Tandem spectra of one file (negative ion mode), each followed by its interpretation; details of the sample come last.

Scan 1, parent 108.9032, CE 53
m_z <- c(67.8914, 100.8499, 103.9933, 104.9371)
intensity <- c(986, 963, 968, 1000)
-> Likely inorganic or metal-containing ion. RT = 0.5 min

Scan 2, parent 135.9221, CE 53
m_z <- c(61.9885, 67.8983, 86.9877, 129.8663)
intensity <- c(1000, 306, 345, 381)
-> Likely inorganic or metal-containing ion. The spectrum may be mixed. RT = 0.7 min

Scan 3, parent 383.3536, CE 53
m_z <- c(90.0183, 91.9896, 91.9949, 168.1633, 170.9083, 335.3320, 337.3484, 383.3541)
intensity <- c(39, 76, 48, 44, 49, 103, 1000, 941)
ion <- c(NA, NA, NA, NA, NA, "C23H43O- (CH4O2 lost)", "C23H45O- (CH2O2 lost)", "C24H47O3- (precursor)")
-> Ion formula probably C24H47O3-. Class: Fatty Acyls. RT = 1.0 min

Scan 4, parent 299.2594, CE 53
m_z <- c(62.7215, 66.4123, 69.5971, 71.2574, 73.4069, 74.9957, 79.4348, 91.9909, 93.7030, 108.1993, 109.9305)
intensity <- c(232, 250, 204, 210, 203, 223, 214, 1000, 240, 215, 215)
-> Ion formula probably C18H35O3-. Some main peaks are unassigned, so the spectrum may be mixed. RT = 1.0 min

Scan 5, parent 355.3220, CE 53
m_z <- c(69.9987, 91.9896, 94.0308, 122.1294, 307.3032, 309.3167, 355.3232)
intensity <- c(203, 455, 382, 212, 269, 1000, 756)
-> The ion is C22H43O3-. RT = 1.2 min

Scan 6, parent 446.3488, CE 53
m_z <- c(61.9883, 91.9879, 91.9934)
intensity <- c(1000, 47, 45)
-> Tentative formulas, best first: C24H48NO6-, score 0.81. RT = 1.2 min

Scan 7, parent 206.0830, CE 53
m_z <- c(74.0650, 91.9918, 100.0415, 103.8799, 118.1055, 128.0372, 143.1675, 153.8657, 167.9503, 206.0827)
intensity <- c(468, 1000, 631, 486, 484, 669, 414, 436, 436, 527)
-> Ion formula probably C11H12NO3-. A better scan would help confirm this. Some main peaks are unassigned, so the spectrum may be mixed. RT = 1.4 min

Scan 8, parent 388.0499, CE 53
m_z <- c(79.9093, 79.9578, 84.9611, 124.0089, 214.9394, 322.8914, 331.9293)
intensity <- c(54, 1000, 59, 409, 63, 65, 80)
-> Likely inorganic or metal-containing ion. The spectrum may be mixed. RT = 1.5 min

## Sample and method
Species: Mus musculus
Instrument: Thermo Q Exactive Orbitrap
This injection: time: 4 h after injection; material: duodenum intestinal content; treatment: vehicle (saline); sample source: Intestinal content; treatment group: Vehicle
Study: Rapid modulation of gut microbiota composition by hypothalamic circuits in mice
